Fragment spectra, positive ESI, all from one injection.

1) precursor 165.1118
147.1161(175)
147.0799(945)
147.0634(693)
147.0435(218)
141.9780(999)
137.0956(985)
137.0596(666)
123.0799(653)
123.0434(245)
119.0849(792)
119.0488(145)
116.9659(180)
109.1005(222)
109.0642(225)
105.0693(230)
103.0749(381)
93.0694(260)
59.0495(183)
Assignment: Ion formula C7H17O4+; adduct and structure open. A better scan would help confirm this. Observed at 118 s.

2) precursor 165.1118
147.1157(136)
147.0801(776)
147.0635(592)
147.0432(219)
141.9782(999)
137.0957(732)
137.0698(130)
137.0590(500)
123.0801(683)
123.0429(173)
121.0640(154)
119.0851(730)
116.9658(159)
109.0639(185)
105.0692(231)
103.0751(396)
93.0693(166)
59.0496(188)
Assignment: Ion formula C7H17O4+; adduct and structure open. A better scan would help confirm this. Observed at 119 s.

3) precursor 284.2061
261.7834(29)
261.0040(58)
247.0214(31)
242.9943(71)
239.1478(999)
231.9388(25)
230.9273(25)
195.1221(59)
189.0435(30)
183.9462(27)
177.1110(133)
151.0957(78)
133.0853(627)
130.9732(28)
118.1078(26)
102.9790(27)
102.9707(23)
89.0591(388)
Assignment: C12H30NO6+; most likely C12H26O6 as [M+NH4]+. No structure assigned. Likely class: Organooxygen compounds. Observed at 120 s.
Fragment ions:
89.0591 C4H9O2+
133.0853 C6H13O3+
151.0957 C6H15O4+
195.1221 C8H19O5+ (loss of C4H11NO)
239.1478 C10H23O6+ (loss of C2H7N)
Ranked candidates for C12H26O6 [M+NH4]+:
3,6,9,12,15-Pentaoxaheptadecan-1-ol, CCOCCOCCOCCOCCOCCO (0.51)
something else (0.49)

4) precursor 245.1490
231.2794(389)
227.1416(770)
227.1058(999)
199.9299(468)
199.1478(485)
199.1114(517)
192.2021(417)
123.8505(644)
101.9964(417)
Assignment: Ion formula C11H21N2O4+; adduct and structure open. A better scan would help confirm this. Observed at 123 s.

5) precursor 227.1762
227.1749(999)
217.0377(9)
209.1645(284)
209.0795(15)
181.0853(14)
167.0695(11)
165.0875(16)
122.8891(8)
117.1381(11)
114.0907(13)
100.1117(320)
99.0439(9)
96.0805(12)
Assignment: Neutral losses: H2O to 209.1645. Low-mass fragments fit 100.1117 C6H14N+. Observed at 138 s.

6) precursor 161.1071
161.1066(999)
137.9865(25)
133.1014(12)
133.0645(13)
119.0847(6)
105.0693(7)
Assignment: Best ion formula, uncertain: C10H13N2+. Observed at 140 s.

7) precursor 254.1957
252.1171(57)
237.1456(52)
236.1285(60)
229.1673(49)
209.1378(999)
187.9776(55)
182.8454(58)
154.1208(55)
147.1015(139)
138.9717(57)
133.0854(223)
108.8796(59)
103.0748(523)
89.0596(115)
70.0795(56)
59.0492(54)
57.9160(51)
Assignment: C11H28NO5+; most likely C11H24O5 as [M+NH4]+. No structure assigned. Likely class: Organooxygen compounds. A better scan would help confirm this. Observed at 145 s.
Fragment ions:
59.0492 C3H7O+
89.0596 C4H9O2+
103.0748 C5H11O2+
133.0854 C6H13O3+
209.1378 C9H21O5+ (loss of C2H7N)
Ranked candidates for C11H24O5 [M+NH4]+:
1-[2-[2-(2-ethoxyethoxy)ethoxy]ethoxy]-2-methoxyethane, CCOCCOCCOCCOCCOC (0.11)
something else (0.89)

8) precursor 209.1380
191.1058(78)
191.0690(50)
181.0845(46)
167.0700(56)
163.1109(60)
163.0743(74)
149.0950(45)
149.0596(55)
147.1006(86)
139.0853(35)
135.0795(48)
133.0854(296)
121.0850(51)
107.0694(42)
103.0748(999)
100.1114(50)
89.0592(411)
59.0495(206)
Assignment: Likely COCCOCCOCCOCCO (C9H20O5, [M+H]+). Observed at 147 s.
Fragment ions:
59.0495 C3H7O+
89.0592 C4H9O2+
103.0748 C5H11O2+ (*CCOCCOC)
107.0694 C4H11O3+ (*OCCOCCO)
121.0850 C5H13O3+ (loss of C4H8O2)
133.0854 C6H13O3+ (loss of C3H8O2)
147.1006 C7H15O3+ (*CCOCCOCCOC)
Ranked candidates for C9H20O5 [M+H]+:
COCCOCCOCCOCCO (0.79)
something else (0.21)

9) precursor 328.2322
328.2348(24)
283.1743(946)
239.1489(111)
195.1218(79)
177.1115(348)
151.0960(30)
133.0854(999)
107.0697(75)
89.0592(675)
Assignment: [M+NH4]+ of C14H30O7; best candidate, uncertain: CCOCCOCCOCCOCCOCCOCCO. Observed at 151 s.
Fragment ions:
89.0592 C4H9O2+
107.0697 C4H11O3+
133.0854 C6H13O3+
177.1115 C8H17O4+
195.1218 C8H19O5+
239.1489 C10H23O6+ (loss of C4H11NO)
283.1743 C12H27O7+ (loss of C2H7N)
328.2348 C14H34NO7+ precursor
Ranked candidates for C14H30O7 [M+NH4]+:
CCOCCOCCOCCOCCOCCOCCO (0.63)
something else (0.37)

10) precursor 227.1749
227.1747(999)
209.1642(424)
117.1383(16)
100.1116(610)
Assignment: [M+H]+ of C12H22N2O2; best candidate, uncertain: 1,8-diazacyclotetradecane-2,7-dione, O=C1CCCCC(=O)NCCCCCCN1. Observed at 154 s.
Fragment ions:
100.1116 C6H14N+
209.1642 C12H21N2O+ (loss of H2O)
227.1747 C12H23N2O2+ precursor
Ranked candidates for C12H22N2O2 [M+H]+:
1,8-diazacyclotetradecane-2,7-dione, O=C1CCCCC(=O)NCCCCCCN1 (0.64)
something else (0.36)

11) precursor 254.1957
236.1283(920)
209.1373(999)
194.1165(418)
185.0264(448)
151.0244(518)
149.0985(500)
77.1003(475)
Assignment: Best ion formula, uncertain: C11H28NO5+. A better scan would help confirm this. Observed at 156 s.

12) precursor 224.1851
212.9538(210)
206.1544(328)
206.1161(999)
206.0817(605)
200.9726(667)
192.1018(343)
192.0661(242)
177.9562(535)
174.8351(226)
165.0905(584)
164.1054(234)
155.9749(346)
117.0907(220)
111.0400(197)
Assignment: Unassigned. Observed at 160 s.

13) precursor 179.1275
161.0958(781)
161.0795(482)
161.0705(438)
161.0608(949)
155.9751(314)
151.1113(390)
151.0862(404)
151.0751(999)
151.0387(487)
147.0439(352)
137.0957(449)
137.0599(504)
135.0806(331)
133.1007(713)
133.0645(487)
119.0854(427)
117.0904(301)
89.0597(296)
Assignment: Ion formula C8H19O4+; adduct and structure open. Observed at 163 s.

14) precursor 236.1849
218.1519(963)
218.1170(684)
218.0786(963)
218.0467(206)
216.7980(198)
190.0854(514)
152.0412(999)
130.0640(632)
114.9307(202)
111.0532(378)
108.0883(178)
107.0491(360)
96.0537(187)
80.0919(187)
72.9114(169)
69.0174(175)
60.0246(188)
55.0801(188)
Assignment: Best ion formula, uncertain: C11H26NO4+. This ion alone may not settle the call. Observed at 174 s.

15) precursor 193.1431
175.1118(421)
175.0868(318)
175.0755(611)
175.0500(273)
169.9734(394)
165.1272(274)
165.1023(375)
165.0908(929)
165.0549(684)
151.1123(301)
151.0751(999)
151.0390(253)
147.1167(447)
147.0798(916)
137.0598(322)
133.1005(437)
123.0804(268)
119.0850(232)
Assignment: Unknown. Observed at 183 s.

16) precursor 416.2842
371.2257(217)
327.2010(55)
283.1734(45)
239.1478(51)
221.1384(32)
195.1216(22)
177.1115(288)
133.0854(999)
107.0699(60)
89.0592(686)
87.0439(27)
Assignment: C18H42NO9+; most likely C18H38O9 as [M+NH4]+. No structure assigned. Observed at 186 s.
Fragment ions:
89.0592 C4H9O2+
107.0699 C4H11O3+
133.0854 C6H13O3+
177.1115 C8H17O4+
239.1478 C10H23O6+
283.1734 C12H27O7+
327.2010 C14H31O8+ (loss of C4H11NO)
371.2257 C16H35O9+ (loss of C2H7N)
Ranked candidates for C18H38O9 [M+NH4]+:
3,6,9,12,15,18,21,24-octaoxahexacosan-1-ol, CCOCCOCCOCCOCCOCCOCCOCCOCCO (0.41)
something else (0.59)

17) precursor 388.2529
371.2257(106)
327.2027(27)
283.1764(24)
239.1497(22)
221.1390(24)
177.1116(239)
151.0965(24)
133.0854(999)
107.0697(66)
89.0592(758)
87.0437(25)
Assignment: Likely Octaethylene glycol, OCCOCCOCCOCCOCCOCCOCCOCCO (C16H34O9, [M+NH4]+). Observed at 186 s.
Fragment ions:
89.0592 C4H9O2+ (*CCOCCO)
107.0697 C4H11O3+ (*OCCOCCO)
133.0854 C6H13O3+ (*CCOCCOCCO)
177.1116 C8H17O4+ (*CCOCCOCCOCCO)
371.2257 C16H35O9+ (loss of NH3)
Ranked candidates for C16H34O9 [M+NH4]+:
Octaethylene glycol, OCCOCCOCCOCCOCCOCCOCCOCCO (0.89)
something else (0.11)

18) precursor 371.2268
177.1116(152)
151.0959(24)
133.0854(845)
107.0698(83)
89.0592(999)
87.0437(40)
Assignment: [M+H]+ of C16H34O9; best candidate, uncertain: Octaethylene glycol, OCCOCCOCCOCCOCCOCCOCCOCCO. Likely class: Organooxygen compounds. Observed at 192 s.
Fragment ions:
87.0437 C4H7O2+
89.0592 C4H9O2+
107.0698 C4H11O3+
133.0854 C6H13O3+
177.1116 C8H17O4+
Ranked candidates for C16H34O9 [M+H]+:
Octaethylene glycol, OCCOCCOCCOCCOCCOCCOCCOCCO (0.57)
something else (0.43)

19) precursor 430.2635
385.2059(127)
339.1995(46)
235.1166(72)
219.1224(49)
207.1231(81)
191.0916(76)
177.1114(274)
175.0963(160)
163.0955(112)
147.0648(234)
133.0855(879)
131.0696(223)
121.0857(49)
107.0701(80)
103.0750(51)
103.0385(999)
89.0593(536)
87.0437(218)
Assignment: [M+NH4]+ of C18H36O10; best candidate, uncertain: CCOC(=O)COCCOCCOCCOCCOCCOCCOCCO. Observed at 197 s.
Fragment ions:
87.0437 C4H7O2+
89.0593 C4H9O2+
103.0385 C4H7O3+
103.0750 C5H11O2+
107.0701 C4H11O3+
121.0857 C5H13O3+
131.0696 C6H11O3+
133.0855 C6H13O3+
147.0648 C6H11O4+
163.0955 C7H15O4+
175.0963 C8H15O4+
177.1114 C8H17O4+
191.0916 C8H15O5+
219.1224 C10H19O5+
235.1166 C10H19O6+
339.1995 C15H31O8+ (loss of C3H9NO2)
385.2059 C16H33O10+ (loss of C2H7N)
Ranked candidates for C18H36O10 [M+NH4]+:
CCOC(=O)COCCOCCOCCOCCOCCOCCOCCO (0.69)
COC(=O)CCOCCOCCOCCOCCOCCOCCOCCO (0.05)
something else (0.26)

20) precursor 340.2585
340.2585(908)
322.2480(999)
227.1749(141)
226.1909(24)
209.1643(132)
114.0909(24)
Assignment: Likely O=C1CCCCCNC(=O)CCCCCNC(=O)CCCCCN1 (C18H33N3O3, [M+H]+). Observed at 198 s.
Fragment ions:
209.1643 C12H21N2O+
227.1749 C12H23N2O2+
322.2480 C18H32N3O2+ (loss of H2O)
340.2585 C18H34N3O3+ precursor
Ranked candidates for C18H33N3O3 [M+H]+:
O=C1CCCCCNC(=O)CCCCCNC(=O)CCCCCN1 (0.75)
something else (0.25)

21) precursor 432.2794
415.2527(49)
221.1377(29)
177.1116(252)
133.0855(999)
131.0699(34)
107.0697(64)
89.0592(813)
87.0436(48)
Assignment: Likely Nonaethylene glycol, OCCOCCOCCOCCOCCOCCOCCOCCOCCO (C18H38O10, [M+NH4]+). Observed at 202 s.
Fragment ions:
87.0436 C4H7O2+
89.0592 C4H9O2+ (*CCOCCO)
107.0697 C4H11O3+ (*OCCOCCO)
133.0855 C6H13O3+ (*CCOCCOCCO)
177.1116 C8H17O4+ (*CCOCCOCCOCCO)
415.2527 C18H39O10+ (loss of NH3)
Ranked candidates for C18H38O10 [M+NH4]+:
Nonaethylene glycol, OCCOCCOCCOCCOCCOCCOCCOCCOCCO (0.88)
something else (0.12)

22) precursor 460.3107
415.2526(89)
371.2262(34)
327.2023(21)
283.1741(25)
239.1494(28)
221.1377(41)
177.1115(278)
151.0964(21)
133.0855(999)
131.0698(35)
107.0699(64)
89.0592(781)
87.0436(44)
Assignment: [M+NH4]+ of C20H42O10; best candidate, uncertain: PEG-10EO, CCOCCOCCOCCOCCOCCOCCOCCOCCOCCO. Likely class: Organooxygen compounds. Observed at 202 s.
Fragment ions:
87.0436 C4H7O2+
89.0592 C4H9O2+
107.0699 C4H11O3+
133.0855 C6H13O3+
177.1115 C8H17O4+
221.1377 C10H21O5+
415.2526 C18H39O10+ (loss of C2H7N)
Ranked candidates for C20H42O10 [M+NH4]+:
PEG-10EO, CCOCCOCCOCCOCCOCCOCCOCCOCCOCCO (0.54)
something else (0.46)

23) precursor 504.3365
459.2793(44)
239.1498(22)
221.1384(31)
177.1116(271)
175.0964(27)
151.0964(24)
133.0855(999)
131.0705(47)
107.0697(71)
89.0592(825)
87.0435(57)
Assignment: [M+NH4]+ of C22H46O11; best candidate, uncertain: CCOCCOCCOCCOCCOCCOCCOCCOCCOCCOCCO. Observed at 217 s.
Fragment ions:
87.0435 C4H7O2+
89.0592 C4H9O2+
107.0697 C4H11O3+
131.0705 C6H11O3+
133.0855 C6H13O3+
177.1116 C8H17O4+
459.2793 C20H43O11+ (loss of C2H7N)
Ranked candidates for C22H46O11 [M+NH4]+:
CCOCCOCCOCCOCCOCCOCCOCCOCCOCCOCCO (0.64)
OCCOCCOCCOCCOCCCCOCCOCCOCCOCCOCCO (0.03)
something else (0.33)

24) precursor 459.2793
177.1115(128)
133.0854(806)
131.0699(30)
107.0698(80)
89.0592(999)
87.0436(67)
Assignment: Likely decaethylene glycol, OCCOCCOCCOCCOCCOCCOCCOCCOCCOCCO (C20H42O11, [M+H]+). Observed at 220 s.
Fragment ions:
87.0436 C4H7O2+
89.0592 C4H9O2+ (*CCOCCO)
107.0698 C4H11O3+ (*OCCOCCO)
133.0854 C6H13O3+ (*CCOCCOCCO)
177.1115 C8H17O4+ (*CCOCCOCCOCCO)
Ranked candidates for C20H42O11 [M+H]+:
decaethylene glycol, OCCOCCOCCOCCOCCOCCOCCOCCOCCOCCO (0.72)
something else (0.28)

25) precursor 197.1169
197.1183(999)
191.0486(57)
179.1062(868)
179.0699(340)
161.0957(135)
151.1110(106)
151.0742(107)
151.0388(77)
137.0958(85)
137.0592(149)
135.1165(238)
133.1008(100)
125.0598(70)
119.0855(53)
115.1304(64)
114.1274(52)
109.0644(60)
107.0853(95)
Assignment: [M+H]+ of C11H16O3; probably Loliolide, CC1(C)CC(O)CC2(C)OC(=O)C=C12 or a near isomer. Likely class: Benzofurans. Observed at 240 s.
Fragment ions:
107.0853 C8H11+ (loss of C3H6O3)
109.0644 C7H9O+ (loss of C4H8O2)
119.0855 C9H11+ (loss of C2H6O3)
125.0598 C7H9O2+ (loss of C4H8O)
133.1008 C10H13+ (loss of CH2O2 + H2O)
135.1165 C10H15+ (loss of CH2O3)
137.0592 C8H9O2+ (loss of C3H8O)
137.0958 C9H13O+ (loss of C2H4O2)
151.0742 C9H11O2+ (loss of C2H6O)
151.1110 C10H15O+ (loss of CH2O2)
161.0957 C11H13O+ (loss of 2 H2O)
179.1062 C11H15O2+ (loss of H2O)
197.1183 C11H17O3+ precursor
Ranked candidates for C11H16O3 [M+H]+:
Loliolide, CC1(C)CC(O)CC2(C)OC(=O)C=C12 (0.42)
something else (0.58)

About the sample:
Source given for the study: environmental samples
Instrument: LTQ Orbitrap Elite
Study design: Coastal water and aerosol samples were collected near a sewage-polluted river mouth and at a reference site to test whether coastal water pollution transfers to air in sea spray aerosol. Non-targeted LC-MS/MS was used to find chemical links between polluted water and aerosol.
Material: sea spray aerosol on filter
Data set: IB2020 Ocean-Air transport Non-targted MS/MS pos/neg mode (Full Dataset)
